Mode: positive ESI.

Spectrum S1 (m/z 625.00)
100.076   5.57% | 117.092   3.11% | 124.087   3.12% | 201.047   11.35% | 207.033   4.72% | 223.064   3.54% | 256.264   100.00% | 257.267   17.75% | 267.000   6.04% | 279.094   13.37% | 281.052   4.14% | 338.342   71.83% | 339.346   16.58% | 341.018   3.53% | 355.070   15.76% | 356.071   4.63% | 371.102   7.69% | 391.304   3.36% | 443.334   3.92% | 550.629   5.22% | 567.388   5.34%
Likely siloxane background ion. A better scan would help confirm this. tR 758 s.

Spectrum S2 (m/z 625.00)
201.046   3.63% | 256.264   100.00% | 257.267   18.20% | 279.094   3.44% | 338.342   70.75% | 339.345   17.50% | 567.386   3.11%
Likely siloxane background ion. A better scan would help confirm this. tR 757 s.

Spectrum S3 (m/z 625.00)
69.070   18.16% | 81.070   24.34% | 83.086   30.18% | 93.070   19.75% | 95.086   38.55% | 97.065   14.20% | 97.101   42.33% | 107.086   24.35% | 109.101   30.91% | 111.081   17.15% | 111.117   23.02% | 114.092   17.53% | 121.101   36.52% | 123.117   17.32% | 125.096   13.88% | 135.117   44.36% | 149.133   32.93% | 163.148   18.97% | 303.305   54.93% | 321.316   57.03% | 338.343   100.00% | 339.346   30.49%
Likely siloxane background ion. A better scan would help confirm this. tR 761 s.

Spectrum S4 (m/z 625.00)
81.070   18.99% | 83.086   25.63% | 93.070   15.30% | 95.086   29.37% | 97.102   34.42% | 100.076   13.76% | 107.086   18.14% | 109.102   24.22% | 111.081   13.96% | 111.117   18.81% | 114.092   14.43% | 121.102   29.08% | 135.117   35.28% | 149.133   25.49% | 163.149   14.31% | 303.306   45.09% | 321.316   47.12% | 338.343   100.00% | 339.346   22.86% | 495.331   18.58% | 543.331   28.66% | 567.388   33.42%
Likely siloxane background ion. A better scan would help confirm this. tR 762 s.

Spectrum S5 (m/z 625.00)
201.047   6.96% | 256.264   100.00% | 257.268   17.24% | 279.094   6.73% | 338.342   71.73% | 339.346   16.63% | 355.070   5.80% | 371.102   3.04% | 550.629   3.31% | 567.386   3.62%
Likely siloxane background ion. A better scan would help confirm this. tR 757 s.

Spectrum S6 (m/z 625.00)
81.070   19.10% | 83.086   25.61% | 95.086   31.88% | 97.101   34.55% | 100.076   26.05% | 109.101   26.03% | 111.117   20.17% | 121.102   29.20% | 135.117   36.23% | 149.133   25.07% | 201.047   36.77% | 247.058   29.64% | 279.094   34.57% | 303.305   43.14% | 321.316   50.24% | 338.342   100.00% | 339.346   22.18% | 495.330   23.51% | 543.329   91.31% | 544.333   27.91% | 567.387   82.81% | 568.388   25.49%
Likely siloxane background ion. A better scan would help confirm this. tR 763 s.

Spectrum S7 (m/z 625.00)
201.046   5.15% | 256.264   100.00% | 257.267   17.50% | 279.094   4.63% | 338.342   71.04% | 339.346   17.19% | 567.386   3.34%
Likely siloxane background ion. A better scan would help confirm this. tR 757 s.

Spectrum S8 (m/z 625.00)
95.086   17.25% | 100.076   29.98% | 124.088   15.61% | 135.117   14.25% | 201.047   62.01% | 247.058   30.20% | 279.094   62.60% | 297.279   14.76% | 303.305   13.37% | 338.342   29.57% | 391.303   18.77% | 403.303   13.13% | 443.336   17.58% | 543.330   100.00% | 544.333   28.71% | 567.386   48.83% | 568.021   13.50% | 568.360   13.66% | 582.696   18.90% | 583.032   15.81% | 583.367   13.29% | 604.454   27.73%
Likely siloxane background ion. A better scan would help confirm this. tR 763 s.

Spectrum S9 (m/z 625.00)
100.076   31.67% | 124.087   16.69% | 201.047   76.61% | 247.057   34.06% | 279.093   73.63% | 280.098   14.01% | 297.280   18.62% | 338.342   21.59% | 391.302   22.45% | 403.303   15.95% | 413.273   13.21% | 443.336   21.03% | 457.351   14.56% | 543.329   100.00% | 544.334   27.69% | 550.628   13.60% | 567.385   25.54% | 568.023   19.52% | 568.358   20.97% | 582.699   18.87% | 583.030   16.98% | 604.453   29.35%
Likely siloxane background ion. A better scan would help confirm this. tR 764 s.

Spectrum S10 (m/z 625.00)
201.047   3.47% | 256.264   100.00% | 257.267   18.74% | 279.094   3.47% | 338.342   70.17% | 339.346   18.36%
Likely siloxane background ion. A better scan would help confirm this. tR 757 s.

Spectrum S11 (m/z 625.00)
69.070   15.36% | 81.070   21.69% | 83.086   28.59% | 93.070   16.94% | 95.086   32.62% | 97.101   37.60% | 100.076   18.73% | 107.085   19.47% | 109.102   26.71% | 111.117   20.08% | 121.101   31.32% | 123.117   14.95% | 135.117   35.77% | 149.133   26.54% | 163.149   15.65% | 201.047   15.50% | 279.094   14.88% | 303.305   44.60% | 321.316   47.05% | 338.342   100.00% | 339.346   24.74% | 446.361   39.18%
Likely siloxane background ion. A better scan would help confirm this. tR 760 s.

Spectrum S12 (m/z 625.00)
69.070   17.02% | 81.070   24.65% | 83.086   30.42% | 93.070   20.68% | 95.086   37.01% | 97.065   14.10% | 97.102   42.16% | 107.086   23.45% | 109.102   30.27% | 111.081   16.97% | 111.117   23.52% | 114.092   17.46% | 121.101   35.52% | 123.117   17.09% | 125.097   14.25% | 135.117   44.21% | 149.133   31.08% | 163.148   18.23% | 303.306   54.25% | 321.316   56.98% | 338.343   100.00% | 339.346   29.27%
Likely siloxane background ion. A better scan would help confirm this. tR 761 s.

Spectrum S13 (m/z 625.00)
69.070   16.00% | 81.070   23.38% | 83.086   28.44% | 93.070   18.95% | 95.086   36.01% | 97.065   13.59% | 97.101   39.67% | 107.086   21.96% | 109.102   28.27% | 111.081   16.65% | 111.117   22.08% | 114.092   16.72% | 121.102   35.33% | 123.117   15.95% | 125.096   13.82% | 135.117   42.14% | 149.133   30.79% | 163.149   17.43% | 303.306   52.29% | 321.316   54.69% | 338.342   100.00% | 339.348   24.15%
Likely siloxane background ion. A better scan would help confirm this. tR 761 s.

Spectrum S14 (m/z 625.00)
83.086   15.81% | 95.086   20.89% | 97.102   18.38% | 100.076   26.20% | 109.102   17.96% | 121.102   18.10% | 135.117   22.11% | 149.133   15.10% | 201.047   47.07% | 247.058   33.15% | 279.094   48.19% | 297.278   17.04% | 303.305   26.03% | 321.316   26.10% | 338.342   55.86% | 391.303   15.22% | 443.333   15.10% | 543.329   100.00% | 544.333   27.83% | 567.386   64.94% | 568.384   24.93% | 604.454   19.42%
Likely siloxane background ion. A better scan would help confirm this. tR 763 s.

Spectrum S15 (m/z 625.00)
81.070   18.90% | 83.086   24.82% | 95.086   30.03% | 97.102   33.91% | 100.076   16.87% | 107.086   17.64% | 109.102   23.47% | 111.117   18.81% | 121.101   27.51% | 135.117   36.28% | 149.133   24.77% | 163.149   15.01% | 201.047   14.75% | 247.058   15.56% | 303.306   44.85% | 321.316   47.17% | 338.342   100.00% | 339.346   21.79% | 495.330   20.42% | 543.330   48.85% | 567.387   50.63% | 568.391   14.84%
Likely siloxane background ion. A better scan would help confirm this. tR 763 s.

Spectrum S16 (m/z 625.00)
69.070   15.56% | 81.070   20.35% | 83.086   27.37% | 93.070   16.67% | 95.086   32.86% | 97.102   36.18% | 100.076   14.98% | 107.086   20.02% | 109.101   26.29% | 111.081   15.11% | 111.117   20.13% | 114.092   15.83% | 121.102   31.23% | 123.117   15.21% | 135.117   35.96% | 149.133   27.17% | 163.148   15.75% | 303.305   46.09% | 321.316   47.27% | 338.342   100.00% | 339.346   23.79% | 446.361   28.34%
Likely siloxane background ion. A better scan would help confirm this. tR 760 s.

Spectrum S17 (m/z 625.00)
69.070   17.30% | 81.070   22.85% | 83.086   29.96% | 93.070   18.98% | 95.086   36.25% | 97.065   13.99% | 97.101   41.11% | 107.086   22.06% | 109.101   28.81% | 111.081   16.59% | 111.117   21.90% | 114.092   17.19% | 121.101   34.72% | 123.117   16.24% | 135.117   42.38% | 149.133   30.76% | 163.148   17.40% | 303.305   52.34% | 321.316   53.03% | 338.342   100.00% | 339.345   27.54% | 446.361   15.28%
Likely siloxane background ion. A better scan would help confirm this. tR 760 s.

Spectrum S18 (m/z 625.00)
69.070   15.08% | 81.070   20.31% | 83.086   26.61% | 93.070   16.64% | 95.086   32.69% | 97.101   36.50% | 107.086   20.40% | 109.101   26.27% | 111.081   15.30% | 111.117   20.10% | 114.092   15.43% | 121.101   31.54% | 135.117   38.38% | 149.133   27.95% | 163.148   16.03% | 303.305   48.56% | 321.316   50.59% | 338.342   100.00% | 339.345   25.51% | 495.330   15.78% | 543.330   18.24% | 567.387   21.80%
Likely siloxane background ion. A better scan would help confirm this. tR 762 s.

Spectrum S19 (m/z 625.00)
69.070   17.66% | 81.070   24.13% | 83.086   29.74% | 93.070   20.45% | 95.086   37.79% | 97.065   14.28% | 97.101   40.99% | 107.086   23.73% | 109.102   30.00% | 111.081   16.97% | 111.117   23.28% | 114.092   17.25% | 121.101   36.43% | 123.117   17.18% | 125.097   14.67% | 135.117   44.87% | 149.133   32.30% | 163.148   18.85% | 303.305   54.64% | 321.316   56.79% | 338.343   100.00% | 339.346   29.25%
Likely siloxane background ion. A better scan would help confirm this. tR 761 s.

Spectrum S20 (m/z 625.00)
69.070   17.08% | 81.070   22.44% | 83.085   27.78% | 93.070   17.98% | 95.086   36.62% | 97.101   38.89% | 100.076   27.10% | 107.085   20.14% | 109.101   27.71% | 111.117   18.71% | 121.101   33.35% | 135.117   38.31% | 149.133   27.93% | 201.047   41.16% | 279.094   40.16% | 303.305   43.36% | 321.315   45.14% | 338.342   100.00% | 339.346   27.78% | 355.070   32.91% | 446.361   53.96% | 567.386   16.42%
Likely siloxane background ion. A better scan would help confirm this. tR 759 s.

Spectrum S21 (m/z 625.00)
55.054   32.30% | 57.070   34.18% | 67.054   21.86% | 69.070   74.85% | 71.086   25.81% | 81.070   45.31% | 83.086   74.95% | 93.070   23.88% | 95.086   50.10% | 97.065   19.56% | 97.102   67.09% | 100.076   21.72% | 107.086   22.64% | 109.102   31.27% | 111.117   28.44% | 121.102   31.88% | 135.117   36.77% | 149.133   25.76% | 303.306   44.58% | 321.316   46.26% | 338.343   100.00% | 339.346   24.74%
Likely siloxane background ion. A better scan would help confirm this. tR 760 s.

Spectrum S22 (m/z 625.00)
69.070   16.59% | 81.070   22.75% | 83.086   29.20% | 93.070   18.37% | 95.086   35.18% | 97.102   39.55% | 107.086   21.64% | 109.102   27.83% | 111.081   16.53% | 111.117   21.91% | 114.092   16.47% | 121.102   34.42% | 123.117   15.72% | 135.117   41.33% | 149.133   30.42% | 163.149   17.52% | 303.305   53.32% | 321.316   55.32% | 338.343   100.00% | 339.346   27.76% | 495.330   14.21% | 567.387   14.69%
Likely siloxane background ion. A better scan would help confirm this. tR 762 s.

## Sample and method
Source given for the study: cover crops
Study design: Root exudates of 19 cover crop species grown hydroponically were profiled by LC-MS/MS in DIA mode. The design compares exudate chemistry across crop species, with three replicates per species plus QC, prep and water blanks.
Setting: hydroponic
Method: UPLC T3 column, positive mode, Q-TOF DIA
Material: root exudate
Data set: CoverCrop RootExudates LCMS/MS DIA
